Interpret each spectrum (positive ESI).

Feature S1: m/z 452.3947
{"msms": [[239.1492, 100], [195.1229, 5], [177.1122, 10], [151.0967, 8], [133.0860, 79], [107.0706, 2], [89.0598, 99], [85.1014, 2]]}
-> [M+NH4]+ of C24H50O6; probably CCCCCCCCCCCCCCOCCOCCOCCOCCOCCO or a near isomer. Class: Organooxygen compounds. (p = 0.75). Elutes at 11.3 min.
Structure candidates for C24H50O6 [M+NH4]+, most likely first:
  0.75 CCCCCCCCCCCCCCOCCOCCOCCOCCOCCO
  0.25 other
Peaks:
  151.0967: C6H15O4+
  195.1229: C8H19O5+
  239.1492: C10H23O6+

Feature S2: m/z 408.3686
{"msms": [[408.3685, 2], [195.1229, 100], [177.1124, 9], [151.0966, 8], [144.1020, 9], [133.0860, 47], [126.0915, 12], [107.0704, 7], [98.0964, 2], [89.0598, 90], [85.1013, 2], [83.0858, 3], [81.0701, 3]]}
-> [M+NH4]+ of C22H46O5; a weak lead is 2-[2-[2-(2-tetradecoxyethoxy)ethoxy]ethoxy]ethanol, CCCCCCCCCCCCCCOCCOCCOCCOCCO or something close to it. (p = 0.63). Elutes at 11.4 min.
Structure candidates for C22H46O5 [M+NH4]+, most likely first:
  0.63 2-[2-[2-(2-tetradecoxyethoxy)ethoxy]ethoxy]ethanol, CCCCCCCCCCCCCCOCCOCCOCCOCCO
  0.37 other
Peaks:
  107.0704: C4H11O3+
  151.0966: C6H15O4+
  195.1229: C8H19O5+
  408.3685: C22H50NO5+ precursor

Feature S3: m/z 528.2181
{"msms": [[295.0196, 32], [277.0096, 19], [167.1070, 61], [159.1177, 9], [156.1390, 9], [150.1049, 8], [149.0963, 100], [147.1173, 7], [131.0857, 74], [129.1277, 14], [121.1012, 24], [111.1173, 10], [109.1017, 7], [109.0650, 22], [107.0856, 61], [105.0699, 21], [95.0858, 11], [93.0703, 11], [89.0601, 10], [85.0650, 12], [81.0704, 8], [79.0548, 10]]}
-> Small ions: 167.1070 C10H15O2+, 149.0963 C10H13O+, 147.1173 C11H15+, 131.0857 C10H11+, 129.1277 C8H17O+, 111.1173 C8H15+, 109.1017 C8H13+, 109.0650 C7H9O+, 107.0856 C8H11+, 105.0699 C8H9+, 95.0858 C7H11+, 93.0703 C7H9+, 89.0601 C4H9O2+, 85.0650 C5H9O+, 81.0704 C6H9+. No formula scored well. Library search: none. Elutes at 11.4 min.

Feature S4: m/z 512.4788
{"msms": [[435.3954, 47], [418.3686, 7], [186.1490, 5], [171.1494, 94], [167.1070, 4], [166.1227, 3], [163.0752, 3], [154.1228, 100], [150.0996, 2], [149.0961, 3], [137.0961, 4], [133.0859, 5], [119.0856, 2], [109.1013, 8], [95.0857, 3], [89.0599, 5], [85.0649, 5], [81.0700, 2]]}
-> Candidate ion formulas, none certain: C30H62N3O3+ 0.56. The first would be C30H61N3O3 as [M+H]+. If C30H62N3O3+: assigned ions: 435.3954 C27H51N2O2+, 186.1490 C10H20NO2+, 171.1494 C9H19N2O+, 154.1228 C9H16NO+, 109.1013 C8H13+, 85.0649 C5H9O+. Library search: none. Elutes at 11.4 min.

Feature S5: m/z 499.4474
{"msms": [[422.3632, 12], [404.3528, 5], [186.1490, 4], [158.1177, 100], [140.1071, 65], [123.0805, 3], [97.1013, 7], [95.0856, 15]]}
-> Tentative composition C29H59N2O4+. (p = 0.85). Elutes at 11.4 min.
Peaks:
  95.0856: C7H11+
  97.1013: C7H13+
  140.1071: C8H14NO+
  158.1177: C8H16NO2+
  404.3528: C26H46NO2+
  422.3632: C26H48NO3+

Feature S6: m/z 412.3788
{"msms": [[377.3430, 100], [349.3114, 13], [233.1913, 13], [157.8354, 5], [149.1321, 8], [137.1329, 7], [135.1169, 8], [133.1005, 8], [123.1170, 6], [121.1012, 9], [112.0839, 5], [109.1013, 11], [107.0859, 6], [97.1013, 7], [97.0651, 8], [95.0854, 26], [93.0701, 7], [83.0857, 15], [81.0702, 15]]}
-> Ion C25H50NO3+, likely [M+NH4]+ of C25H46O3; structure open. Elutes at 11.4 min.

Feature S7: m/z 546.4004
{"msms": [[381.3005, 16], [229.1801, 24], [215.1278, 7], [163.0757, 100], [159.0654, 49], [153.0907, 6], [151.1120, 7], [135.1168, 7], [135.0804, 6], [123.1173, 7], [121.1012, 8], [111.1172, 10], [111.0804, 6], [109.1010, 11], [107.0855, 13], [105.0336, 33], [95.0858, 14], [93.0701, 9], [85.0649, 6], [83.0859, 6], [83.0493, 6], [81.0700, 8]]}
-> Tentative composition C29H56NO8+. (p = 0.82). Elutes at 11.4 min.
Peaks:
  81.0700: C6H9+
  83.0493: C5H7O+
  83.0859: C6H11+
  85.0649: C5H9O+
  93.0701: C7H9+
  95.0858: C7H11+
  105.0336: C7H5O+
  107.0855: C8H11+
  109.1010: C8H13+
  111.0804: C7H11O+
  111.1172: C8H15+
  123.1173: C9H15+
  135.0804: C9H11O+
  135.1168: C10H15+
  151.1120: C10H15O+
  153.0907: C9H13O2+
  159.0654: C7H11O4+
  163.0757: C10H11O2+
  215.1278: C11H19O4+
  229.1801: C13H25O3+
  381.3005: C23H41O4+

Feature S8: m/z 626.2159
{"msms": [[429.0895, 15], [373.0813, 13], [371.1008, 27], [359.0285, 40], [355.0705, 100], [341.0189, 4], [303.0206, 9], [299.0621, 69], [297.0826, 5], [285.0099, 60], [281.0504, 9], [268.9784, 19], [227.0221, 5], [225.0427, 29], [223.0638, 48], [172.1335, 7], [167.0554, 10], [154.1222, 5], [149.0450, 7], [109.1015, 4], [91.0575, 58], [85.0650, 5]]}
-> Likely siloxane background ion. (p = 0.95). Elutes at 11.4 min.

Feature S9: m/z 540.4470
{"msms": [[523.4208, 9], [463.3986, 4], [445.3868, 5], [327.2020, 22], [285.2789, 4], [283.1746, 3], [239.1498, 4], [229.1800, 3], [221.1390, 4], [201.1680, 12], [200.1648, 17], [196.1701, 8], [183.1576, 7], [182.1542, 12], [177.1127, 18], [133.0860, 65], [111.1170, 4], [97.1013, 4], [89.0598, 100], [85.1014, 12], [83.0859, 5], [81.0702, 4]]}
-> [M+NH4]+ of C28H58O8; a weak lead is CCCCCCCCCCCCCCOCCOCCOCCOCCOCCOCCOCCO or something close to it. (p = 0.55). Elutes at 11.4 min.
Structure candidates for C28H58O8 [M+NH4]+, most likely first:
  0.55 CCCCCCCCCCCCCCOCCOCCOCCOCCOCCOCCOCCO
  0.45 other
Peaks:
  83.0859: C6H11+
  85.1014: C6H13+
  97.1013: C7H13+
  182.1542: C11H20NO+
  196.1701: C12H22NO+
  200.1648: C11H22NO2+
  239.1498: C10H23O6+
  327.2020: C14H31O8+
  523.4208: C28H59O8+

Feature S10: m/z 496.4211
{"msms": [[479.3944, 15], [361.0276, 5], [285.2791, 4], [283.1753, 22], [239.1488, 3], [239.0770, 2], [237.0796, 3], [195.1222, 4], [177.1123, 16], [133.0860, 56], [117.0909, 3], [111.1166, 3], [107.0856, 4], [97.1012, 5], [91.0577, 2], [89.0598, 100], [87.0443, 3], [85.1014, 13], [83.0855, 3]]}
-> Ion C26H58NO7+, likely [M+NH4]+ of C26H54O7; structure open. (p = 0.88). Elutes at 11.4 min.
Structure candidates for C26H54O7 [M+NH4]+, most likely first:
  0.30 3,6,9,12,15,18-Hexaoxadotriacontan-1-ol, CCCCCCCCCCCCCCOCCOCCOCCOCCOCCOCCO
  0.07 CCCCCCCCCCCCC(C)OCCOCCOCCOCCOCCOCCO (in silico)
  0.63 other
Peaks:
  85.1014: C6H13+
  97.1012: C7H13+
  283.1753: C12H27O7+
  479.3944: C26H55O7+

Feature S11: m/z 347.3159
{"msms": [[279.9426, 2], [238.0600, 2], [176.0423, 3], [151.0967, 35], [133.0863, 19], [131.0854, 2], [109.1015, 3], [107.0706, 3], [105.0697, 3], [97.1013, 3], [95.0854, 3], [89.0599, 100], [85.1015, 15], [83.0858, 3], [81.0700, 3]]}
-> [M+H]+ of C20H42O4; probably 2-[2-(2-tetradecoxyethoxy)ethoxy]ethanol, CCCCCCCCCCCCCCOCCOCCOCCO or a near isomer. Class: Organooxygen compounds. (p = 0.72). Elutes at 11.5 min.
Structure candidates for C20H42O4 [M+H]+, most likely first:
  0.72 2-[2-(2-tetradecoxyethoxy)ethoxy]ethanol, CCCCCCCCCCCCCCOCCOCCOCCO
  0.28 other
Peaks:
  85.1015: C6H13+
  151.0967: C6H15O4+

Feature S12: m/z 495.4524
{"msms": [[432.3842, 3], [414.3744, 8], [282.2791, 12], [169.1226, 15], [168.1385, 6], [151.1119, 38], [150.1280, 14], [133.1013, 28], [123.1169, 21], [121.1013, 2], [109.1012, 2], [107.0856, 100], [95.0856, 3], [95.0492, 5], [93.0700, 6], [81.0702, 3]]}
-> Tentative composition C30H59N2O3+. Another ion of the same compound would help confirm this. (p = 0.68). Elutes at 11.5 min.
Peaks:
  93.0700: C7H9+
  95.0492: C6H7O+
  107.0856: C8H11+
  123.1169: C9H15+
  133.1013: C10H13+
  150.1280: C10H16N+
  151.1119: C10H15O+
  168.1385: C10H18NO+
  169.1226: C10H17O2+
  282.2791: C18H36NO+
  414.3744: C28H48NO+

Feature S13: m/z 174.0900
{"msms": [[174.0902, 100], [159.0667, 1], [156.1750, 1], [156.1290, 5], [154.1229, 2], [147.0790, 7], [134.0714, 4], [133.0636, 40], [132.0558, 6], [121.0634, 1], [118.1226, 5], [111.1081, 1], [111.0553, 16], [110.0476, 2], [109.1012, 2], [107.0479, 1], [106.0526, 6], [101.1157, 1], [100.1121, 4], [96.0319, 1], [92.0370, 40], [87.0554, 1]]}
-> Precursor loses HCN to 147.0790. Small ions: 134.0714 C7H8N3+, 132.0558 C7H6N3+, 100.1121 C6H14N+. No formula scored well. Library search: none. Elutes at 11.5 min.

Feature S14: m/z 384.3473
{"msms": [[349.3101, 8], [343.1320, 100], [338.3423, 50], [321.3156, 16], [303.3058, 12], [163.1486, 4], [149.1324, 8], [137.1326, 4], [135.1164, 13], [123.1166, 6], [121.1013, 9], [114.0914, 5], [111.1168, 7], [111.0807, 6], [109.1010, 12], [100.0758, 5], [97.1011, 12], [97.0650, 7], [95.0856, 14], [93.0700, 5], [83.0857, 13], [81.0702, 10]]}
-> Ion C23H46NO3+, likely [M+H]+ of C23H45NO3; structure open. (p = 0.91). Elutes at 11.5 min.
Structure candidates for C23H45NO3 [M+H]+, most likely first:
  0.14 23-amino-23-oxotricosanoic acid, NC(=O)CCCCCCCCCCCCCCCCCCCCCC(=O)O
  0.86 other
Peaks:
  81.0702: C6H9+
  83.0857: C6H11+
  93.0700: C7H9+
  95.0856: C7H11+
  97.0650: C6H9O+
  97.1011: C7H13+
  100.0758: C5H10NO+
  109.1010: C8H13+
  111.0807: C7H11O+
  111.1168: C8H15+
  114.0914: C6H12NO+
  123.1166: C9H15+
  135.1164: C10H15+
  149.1324: C11H17+
  163.1486: C12H19+
  303.3058: C22H39+
  321.3156: C22H41O+
  338.3423: C22H44NO+
  349.3101: C23H41O2+

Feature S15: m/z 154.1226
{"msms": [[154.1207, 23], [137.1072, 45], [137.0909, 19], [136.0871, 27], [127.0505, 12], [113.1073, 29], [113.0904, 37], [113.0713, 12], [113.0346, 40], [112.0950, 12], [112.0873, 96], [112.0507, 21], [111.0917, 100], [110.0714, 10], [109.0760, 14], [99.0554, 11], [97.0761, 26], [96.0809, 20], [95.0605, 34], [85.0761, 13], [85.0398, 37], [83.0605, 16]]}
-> Composition C9H16NO+; not identified further. Some main peaks are unassigned, so the spectrum may be mixed. Elutes at 11.6 min.

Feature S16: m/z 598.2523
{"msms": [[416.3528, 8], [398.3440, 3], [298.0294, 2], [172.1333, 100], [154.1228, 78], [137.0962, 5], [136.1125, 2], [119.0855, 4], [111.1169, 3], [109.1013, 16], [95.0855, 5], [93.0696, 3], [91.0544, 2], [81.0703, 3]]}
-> Small ions: 172.1333 C9H18NO2+, 154.1228 C9H16NO+, 109.1013 C8H13+, 95.0855 C7H11+. Candidate ion formulas, none certain: C32H37N3NaO7+ 0.08. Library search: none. Elutes at 11.6 min.

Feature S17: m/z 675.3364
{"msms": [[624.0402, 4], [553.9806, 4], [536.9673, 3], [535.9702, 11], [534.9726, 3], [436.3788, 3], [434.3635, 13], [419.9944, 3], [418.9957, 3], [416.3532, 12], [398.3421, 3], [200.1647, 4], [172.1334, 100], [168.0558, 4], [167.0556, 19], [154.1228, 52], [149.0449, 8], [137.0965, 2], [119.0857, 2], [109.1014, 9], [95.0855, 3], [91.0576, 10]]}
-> Small ions: 172.1334 C9H18NO2+, 154.1228 C9H16NO+, 149.0449 C5H9O5+, 109.1014 C8H13+. No formula scored well. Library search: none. Elutes at 11.6 min.

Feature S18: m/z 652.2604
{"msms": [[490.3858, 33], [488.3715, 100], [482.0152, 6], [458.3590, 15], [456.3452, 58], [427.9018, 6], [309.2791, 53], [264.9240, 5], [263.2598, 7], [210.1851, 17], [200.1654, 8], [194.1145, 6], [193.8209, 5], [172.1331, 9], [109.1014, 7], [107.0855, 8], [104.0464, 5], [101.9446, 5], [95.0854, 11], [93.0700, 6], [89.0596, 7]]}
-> Small ions: 172.1331 C9H18NO2+, 109.1014 C8H13+, 107.0855 C8H11+, 95.0854 C7H11+, 93.0700 C7H9+, 89.0596 C4H9O2+. No formula scored well. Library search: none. Elutes at 11.6 min.

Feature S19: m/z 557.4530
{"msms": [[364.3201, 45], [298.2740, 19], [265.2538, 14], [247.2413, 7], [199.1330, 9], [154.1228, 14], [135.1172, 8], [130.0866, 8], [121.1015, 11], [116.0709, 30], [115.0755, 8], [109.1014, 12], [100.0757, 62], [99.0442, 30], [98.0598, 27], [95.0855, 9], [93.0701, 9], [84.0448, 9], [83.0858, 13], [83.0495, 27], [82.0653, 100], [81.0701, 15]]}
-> Tentative composition C31H61N2O6+. (p = 0.75). Elutes at 11.6 min.
Peaks:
  81.0701: C6H9+
  82.0653: C5H8N+
  83.0495: C5H7O+
  83.0858: C6H11+
  84.0448: C4H6NO+
  93.0701: C7H9+
  95.0855: C7H11+
  98.0598: C5H8NO+
  99.0442: C5H7O2+
  100.0757: C5H10NO+
  109.1014: C8H13+
  115.0755: C6H11O2+
  116.0709: C5H10NO2+
  130.0866: C6H12NO2+
  135.1172: C10H15+
  154.1228: C9H16NO+
  199.1330: C11H19O3+
  247.2413: C18H31+
  265.2538: C18H33O+
  298.2740: C18H36NO2+

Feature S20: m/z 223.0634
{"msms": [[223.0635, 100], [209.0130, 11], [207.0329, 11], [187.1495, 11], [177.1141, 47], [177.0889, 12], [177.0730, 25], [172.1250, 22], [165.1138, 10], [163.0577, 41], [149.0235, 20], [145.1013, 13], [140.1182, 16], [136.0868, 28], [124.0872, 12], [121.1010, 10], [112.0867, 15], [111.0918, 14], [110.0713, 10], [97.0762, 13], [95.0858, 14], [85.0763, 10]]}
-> Small ions: 136.0868 C7H10N3+, 124.0872 C6H10N3+, 111.0918 C6H11N2+, 110.0713 C5H8N3+, 97.0762 C5H9N2+, 95.0858 C7H11+, 85.0763 C4H9N2+. No formula scored well. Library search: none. Elutes at 11.6 min.

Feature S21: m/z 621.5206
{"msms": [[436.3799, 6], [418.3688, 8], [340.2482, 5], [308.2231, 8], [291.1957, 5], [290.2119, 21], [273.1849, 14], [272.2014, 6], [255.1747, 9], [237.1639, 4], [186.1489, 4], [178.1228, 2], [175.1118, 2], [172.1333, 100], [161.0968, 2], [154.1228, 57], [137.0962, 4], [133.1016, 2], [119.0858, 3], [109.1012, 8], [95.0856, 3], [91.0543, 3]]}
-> Candidate ion formulas, none certain: C37H69N2O5+ 0.76. If C37H69N2O5+: fragment formulas: 436.3799 C27H50NO3+, 418.3688 C27H48NO2+, 340.2482 C19H34NO4+, 308.2231 C18H30NO3+, 291.1957 C18H27O3+, 290.2119 C18H28NO2+, 273.1849 C18H25O2+, 272.2014 C18H26NO+, 255.1747 C18H23O+, 237.1639 C18H21+, 172.1333 C9H18NO2+, 154.1228 C9H16NO+, 109.1012 C8H13+. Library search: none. Elutes at 11.6 min.

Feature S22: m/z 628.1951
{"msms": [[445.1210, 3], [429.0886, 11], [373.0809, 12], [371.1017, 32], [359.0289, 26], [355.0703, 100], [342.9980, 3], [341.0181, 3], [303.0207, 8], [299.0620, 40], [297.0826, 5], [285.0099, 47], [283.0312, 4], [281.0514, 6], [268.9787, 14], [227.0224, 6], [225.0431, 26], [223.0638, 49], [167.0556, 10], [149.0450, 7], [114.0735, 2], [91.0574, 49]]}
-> Likely siloxane background ion. (p = 0.95). Elutes at 11.6 min.

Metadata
Source given for the study: environmental samples
Instrument: Q Exactive
Study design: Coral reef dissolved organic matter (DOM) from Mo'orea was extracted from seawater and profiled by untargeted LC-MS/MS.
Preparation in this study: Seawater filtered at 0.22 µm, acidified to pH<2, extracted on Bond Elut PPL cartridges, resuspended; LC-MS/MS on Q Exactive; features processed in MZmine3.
Setting: coral reef, Mo'orea
Material: seawater DOM (PPL extract)
Method: Q Exactive LC-MS/MS, PPL extract
Study: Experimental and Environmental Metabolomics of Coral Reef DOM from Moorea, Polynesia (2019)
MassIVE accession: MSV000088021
